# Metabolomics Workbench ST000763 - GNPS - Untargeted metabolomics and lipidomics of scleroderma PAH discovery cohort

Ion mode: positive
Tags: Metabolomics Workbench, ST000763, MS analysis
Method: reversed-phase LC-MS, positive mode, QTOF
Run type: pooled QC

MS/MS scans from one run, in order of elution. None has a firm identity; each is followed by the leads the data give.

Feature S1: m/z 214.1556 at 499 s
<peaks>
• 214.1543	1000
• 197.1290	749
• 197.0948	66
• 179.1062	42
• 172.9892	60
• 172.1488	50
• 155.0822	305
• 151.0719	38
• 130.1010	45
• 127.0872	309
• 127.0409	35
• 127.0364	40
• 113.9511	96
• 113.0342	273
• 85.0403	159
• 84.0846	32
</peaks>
Losses from the precursor: NH3 to 197.1290, C3H9N to 155.0822. Best ion formula, uncertain: C10H20N3O2+.

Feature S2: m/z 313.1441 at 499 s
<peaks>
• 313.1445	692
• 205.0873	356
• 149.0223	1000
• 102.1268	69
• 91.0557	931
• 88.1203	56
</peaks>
Best ion formula, uncertain: C19H21O4+. This scan alone may not settle the call.

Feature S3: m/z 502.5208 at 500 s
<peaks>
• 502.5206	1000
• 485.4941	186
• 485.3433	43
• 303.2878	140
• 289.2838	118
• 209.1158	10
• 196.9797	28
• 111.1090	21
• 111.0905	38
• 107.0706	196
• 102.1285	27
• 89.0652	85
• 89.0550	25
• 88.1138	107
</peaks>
Losses from the precursor: NH3 to 485.4941. Fragments with one fitting formula: 107.0706 C4H11O3+, 102.1285 C6H16N+.

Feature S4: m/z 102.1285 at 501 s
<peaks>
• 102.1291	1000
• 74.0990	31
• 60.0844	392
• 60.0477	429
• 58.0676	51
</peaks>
Best ion formula, uncertain: C6H16N+.

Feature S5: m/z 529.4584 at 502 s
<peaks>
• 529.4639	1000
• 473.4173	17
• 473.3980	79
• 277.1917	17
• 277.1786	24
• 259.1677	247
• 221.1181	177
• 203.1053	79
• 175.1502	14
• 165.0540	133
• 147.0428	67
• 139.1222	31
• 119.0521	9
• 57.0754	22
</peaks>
Losses from the precursor: C4H8 to 473.3980. Tentatively CCCCCCCCCCCCCCCCCCOC(=O)C=Cc1cc(C(C)(C)C)c(O)c(C(C)(C)C)c1 or a related isomer (C35H60O3, [M+H]+).
Ranked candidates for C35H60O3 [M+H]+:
CCCCCCCCCCCCCCCCCCOC(=O)C=Cc1cc(C(C)(C)C)c(O)c(C(C)(C)C)c1, p=67%
none of these, p=33%

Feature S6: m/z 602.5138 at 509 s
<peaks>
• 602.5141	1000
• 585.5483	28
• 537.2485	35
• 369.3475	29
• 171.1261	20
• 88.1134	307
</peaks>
Best ion formula, uncertain: C36H69NNaO4+. This ion alone may not settle the call.

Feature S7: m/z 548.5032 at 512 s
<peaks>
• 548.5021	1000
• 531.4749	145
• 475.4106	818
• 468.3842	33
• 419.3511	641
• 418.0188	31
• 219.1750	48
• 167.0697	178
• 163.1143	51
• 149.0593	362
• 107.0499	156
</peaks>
Ion formula C35H66NO3+; adduct and structure open. Class: Fatty Acyls.

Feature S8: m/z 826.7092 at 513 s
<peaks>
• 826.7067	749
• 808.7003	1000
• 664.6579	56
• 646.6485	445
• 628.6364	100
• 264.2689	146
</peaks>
Losses from the precursor: H2O to 808.7003, C6H12O6 to 646.6485.
